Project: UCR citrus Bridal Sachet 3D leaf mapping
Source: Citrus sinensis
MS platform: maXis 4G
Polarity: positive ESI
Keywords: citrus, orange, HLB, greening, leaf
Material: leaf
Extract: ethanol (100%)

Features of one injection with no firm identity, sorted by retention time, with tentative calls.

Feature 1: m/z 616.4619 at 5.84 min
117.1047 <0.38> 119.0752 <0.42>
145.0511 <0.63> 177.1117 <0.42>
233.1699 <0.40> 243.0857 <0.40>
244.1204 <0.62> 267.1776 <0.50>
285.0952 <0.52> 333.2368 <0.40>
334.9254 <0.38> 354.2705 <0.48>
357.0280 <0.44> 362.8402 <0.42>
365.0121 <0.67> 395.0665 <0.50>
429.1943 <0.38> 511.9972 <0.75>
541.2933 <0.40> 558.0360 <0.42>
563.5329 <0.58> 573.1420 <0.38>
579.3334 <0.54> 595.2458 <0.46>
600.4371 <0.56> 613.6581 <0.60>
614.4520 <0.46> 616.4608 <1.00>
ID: Ion formula probably C30H66NO11+. A better scan would help confirm this. Much of the strong signal is not assigned to this ion.

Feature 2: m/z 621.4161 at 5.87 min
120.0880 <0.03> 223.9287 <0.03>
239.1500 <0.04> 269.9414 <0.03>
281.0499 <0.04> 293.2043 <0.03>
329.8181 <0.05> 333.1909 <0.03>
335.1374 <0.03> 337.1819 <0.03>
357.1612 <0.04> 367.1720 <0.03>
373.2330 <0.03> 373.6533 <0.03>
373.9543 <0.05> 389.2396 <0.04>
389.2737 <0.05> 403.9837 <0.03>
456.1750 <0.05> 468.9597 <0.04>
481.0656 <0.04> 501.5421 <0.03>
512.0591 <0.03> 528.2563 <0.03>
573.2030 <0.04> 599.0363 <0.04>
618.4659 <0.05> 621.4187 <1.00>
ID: Composition C30H62NaO11+; not identified further. This ion alone may not settle the call.

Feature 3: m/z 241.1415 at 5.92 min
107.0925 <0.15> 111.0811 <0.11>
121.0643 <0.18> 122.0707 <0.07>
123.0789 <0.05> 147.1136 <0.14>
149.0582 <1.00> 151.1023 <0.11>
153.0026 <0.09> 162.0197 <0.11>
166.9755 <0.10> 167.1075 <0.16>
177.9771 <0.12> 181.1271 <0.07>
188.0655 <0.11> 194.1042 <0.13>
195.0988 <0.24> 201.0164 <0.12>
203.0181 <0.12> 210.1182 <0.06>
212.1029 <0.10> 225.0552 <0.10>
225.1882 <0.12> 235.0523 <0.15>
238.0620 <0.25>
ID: Neutral losses: C2H6O to 195.0988. Ion formula probably C13H21O4+. A better scan would help confirm this. Much of the strong signal is not assigned to this ion.

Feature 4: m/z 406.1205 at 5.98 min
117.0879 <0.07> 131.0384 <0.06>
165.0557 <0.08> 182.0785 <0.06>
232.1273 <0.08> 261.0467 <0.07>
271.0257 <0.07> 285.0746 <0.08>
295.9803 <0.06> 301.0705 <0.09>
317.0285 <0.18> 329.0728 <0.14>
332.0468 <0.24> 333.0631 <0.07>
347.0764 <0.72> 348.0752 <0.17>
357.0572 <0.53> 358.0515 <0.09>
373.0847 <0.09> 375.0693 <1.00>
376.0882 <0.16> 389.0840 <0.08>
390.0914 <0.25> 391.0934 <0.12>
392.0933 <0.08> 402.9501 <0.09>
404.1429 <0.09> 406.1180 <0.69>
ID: C20H21O9+; most likely C20H20O9 as [M+H]+. No structure assigned. What was isolated is the M+1 isotope of that ion. Estimated probability 0.76.

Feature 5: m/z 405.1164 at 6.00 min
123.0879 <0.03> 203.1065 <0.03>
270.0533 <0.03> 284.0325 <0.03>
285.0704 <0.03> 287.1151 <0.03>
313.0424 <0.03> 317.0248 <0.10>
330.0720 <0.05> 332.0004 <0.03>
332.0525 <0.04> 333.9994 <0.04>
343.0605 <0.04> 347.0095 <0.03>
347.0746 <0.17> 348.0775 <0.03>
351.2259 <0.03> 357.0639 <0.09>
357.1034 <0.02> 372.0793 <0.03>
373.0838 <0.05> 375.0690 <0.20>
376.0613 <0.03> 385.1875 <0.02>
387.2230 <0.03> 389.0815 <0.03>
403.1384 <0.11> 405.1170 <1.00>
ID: Ion formula probably C20H21O9+.

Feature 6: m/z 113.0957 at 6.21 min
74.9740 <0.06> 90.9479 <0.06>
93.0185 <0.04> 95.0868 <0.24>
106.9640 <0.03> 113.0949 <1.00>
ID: Composition C7H13O+; not identified further. A better scan would help confirm this.

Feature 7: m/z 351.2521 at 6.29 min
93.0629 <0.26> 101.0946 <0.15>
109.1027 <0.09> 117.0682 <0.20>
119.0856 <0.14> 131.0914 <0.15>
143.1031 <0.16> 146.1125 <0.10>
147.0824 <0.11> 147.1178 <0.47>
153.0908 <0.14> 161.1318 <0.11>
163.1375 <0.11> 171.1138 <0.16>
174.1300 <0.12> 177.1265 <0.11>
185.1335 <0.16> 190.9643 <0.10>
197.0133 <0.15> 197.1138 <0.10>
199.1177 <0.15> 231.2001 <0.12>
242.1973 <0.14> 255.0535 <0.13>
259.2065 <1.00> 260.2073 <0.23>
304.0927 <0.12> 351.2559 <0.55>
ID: Low-mass fragments fit 119.0856 C9H11+.

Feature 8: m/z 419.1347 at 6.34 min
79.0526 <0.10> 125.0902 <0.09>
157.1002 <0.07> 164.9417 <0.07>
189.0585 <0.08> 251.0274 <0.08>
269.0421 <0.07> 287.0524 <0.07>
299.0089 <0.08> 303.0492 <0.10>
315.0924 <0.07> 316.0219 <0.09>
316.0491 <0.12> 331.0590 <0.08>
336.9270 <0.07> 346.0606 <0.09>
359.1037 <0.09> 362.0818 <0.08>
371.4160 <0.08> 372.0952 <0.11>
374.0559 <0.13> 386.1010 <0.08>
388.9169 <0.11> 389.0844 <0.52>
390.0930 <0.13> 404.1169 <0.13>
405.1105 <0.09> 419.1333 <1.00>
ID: Ion formula probably C21H23O9+.

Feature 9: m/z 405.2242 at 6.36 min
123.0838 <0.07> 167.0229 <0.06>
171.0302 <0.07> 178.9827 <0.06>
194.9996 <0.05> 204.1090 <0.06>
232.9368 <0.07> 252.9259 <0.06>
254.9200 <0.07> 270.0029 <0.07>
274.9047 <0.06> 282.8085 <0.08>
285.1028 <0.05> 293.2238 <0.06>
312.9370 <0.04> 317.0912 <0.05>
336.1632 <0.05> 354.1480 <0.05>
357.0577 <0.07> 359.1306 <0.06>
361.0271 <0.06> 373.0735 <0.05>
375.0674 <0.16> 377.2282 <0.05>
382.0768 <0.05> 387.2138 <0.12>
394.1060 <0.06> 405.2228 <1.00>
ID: Neutral losses: H2O to 387.2138, CO to 377.2282.

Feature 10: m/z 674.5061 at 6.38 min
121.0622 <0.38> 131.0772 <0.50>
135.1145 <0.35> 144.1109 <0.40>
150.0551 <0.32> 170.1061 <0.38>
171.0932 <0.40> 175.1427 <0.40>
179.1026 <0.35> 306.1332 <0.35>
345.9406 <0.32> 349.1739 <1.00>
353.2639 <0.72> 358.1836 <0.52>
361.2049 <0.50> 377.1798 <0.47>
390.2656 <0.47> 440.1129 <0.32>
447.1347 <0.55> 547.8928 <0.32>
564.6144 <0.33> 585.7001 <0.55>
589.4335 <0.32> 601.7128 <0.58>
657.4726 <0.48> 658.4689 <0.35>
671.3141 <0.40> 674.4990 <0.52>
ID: Ion formula probably C33H72NO12+. This ion alone may not settle the call. Much of the strong signal is not assigned to this ion.

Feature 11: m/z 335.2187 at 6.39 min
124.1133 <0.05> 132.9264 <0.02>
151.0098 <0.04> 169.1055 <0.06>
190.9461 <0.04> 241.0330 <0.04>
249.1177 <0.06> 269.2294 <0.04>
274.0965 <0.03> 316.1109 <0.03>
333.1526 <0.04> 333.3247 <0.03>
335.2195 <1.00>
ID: Ion formula probably C18H32NaO4+. A better scan would help confirm this.

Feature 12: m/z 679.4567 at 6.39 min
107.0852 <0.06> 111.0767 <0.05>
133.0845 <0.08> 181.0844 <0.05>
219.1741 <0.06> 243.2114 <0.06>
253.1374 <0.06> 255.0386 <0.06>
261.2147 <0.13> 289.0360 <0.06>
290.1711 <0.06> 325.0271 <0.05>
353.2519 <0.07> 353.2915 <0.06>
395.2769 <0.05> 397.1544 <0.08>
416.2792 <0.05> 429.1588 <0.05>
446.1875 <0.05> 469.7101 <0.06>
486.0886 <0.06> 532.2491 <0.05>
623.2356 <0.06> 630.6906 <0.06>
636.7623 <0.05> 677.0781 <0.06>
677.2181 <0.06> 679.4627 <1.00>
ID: Ion formula probably C33H68NaO12+. This ion alone may not settle the call.

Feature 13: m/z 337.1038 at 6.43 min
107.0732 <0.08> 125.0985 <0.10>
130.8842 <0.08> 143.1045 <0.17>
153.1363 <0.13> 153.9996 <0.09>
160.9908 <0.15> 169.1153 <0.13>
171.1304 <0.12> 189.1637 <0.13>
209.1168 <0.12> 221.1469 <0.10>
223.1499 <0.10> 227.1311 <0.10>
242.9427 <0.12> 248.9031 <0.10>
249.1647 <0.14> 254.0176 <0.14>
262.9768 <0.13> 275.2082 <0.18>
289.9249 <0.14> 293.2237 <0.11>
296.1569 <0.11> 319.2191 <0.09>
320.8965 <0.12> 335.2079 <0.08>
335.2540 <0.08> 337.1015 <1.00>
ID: Ion formula probably C18H18NaO5+. This ion alone may not settle the call.

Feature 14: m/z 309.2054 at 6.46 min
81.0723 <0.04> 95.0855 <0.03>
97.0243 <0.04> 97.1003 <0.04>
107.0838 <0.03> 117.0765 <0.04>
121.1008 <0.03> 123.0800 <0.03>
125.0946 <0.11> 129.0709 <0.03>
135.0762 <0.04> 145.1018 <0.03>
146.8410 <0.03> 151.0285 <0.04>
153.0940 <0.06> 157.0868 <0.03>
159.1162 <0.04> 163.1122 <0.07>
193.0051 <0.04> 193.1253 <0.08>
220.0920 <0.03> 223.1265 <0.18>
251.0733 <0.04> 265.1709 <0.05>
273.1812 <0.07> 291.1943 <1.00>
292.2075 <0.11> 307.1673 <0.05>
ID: Neutral losses: H2O to 291.1943. Ion formula probably C18H29O4+. Estimated probability 0.60.

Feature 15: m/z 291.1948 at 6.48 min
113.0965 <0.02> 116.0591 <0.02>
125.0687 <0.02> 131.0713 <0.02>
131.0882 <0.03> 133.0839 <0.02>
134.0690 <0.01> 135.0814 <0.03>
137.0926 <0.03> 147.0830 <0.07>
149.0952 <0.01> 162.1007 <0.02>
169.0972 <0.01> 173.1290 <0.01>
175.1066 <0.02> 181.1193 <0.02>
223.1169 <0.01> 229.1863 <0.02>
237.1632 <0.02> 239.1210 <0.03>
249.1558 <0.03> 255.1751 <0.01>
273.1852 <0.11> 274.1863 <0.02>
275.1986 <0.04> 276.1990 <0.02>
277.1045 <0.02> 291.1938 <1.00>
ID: Neutral losses: H2O to 273.1852, 3 H2O to 237.1632. Fragments: 273.1852 C18H25O2+, 135.0814 C9H11O+. Composition C18H27O3+; not identified further.

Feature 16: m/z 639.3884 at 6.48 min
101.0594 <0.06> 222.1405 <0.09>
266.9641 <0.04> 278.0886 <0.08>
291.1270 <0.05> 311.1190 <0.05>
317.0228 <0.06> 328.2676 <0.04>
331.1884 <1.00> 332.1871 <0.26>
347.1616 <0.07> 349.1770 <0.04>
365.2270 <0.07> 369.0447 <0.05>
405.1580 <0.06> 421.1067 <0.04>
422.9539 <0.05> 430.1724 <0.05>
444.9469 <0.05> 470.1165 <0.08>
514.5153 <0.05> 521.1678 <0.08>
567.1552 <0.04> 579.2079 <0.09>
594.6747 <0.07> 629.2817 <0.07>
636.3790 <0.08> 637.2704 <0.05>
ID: Ion formula probably C36H56NaO8+. A better scan would help confirm this. Estimated probability 0.84.

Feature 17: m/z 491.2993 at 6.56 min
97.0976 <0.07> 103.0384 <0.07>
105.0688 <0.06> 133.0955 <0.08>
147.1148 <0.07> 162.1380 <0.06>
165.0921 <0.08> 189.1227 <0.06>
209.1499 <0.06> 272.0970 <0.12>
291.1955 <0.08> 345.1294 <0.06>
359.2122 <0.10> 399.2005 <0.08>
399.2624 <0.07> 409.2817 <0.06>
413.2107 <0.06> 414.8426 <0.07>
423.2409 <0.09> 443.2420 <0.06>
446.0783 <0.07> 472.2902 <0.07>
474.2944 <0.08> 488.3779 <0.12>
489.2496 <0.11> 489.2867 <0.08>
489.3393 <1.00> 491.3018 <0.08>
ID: Low-mass fragments fit 133.0955 C5H13N2O2+, 103.0384 C4H7O3+.

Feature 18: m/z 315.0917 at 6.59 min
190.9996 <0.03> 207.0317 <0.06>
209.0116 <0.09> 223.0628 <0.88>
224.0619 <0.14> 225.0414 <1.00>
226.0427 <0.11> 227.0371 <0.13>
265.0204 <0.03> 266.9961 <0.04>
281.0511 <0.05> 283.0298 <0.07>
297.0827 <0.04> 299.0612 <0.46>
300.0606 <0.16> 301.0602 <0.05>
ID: Reads as siloxane background ion. Estimated probability 0.95.

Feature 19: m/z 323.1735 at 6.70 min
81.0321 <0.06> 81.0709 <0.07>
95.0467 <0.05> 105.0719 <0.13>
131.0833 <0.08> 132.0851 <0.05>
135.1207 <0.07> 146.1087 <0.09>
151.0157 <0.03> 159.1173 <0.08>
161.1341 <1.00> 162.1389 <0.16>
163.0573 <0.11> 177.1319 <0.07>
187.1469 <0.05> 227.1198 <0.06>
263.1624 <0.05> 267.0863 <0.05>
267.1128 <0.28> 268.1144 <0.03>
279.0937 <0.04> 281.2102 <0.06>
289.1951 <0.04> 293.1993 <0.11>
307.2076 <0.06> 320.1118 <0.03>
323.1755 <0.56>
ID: Fragments: 267.1128 C16H15N2O2+, 187.1469 C14H19+, 159.1173 C12H15+, 81.0709 C6H9+, 81.0321 C5H5O+. Ion formula probably C20H23N2O2+. Much of the strong signal is not assigned to this ion.
